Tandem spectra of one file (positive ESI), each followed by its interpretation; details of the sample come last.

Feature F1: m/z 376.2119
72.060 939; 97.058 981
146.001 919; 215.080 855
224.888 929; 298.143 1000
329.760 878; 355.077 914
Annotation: Ion formula probably C21H30NO5+. This ion alone may not settle the call. Much of the strong signal is not assigned to this ion. tR 25.3 min. Energy setting: 23.

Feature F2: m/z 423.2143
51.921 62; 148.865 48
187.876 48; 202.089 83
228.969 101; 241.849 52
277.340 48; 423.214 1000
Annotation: Ion formula probably C24H32NaO5+. This ion alone may not settle the call. tR 25.3 min. Energy setting: 23.

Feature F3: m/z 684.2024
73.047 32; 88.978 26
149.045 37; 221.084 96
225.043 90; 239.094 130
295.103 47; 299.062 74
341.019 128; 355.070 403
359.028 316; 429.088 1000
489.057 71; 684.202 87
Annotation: Reads as siloxane background ion. (p = 0.95). tR 25.4 min. Energy setting: 23.

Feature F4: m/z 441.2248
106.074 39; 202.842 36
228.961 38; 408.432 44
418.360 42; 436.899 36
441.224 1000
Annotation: The ion is C24H34NaO6+. This scan alone may not settle the call. tR 25.4 min. Energy setting: 23.

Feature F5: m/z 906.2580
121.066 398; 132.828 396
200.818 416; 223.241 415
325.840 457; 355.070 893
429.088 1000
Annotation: Reads as siloxane background ion. This scan alone may not settle the call. (p = 0.93). tR 25.4 min. Energy setting: 23.

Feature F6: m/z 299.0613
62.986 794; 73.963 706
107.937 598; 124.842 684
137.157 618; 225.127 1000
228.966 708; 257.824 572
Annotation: Ion formula probably C12H16N2O3PS+. Much of the strong signal is not assigned to this ion. tR 25.4 min. Energy setting: 23.

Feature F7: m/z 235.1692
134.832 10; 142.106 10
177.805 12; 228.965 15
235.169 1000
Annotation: The ion is C15H23O2+. This scan alone may not settle the call. tR 25.4 min. Energy setting: 23.

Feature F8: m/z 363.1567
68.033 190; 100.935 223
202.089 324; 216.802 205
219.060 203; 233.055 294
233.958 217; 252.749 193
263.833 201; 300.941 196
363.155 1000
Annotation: Ion formula probably C21H24NaO4+. This ion alone may not settle the call. Much of the strong signal is not assigned to this ion. tR 25.4 min. Energy setting: 23.

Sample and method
Species: Homo sapiens
Acquired on: Thermo Orbitrap Exploris 240
Material: cultured fibroblast cells
Treatment: HCMV infection (TB40/E-GFP)
Strain: HFF-hTERT fibroblasts
Time: 48 hours post infection
This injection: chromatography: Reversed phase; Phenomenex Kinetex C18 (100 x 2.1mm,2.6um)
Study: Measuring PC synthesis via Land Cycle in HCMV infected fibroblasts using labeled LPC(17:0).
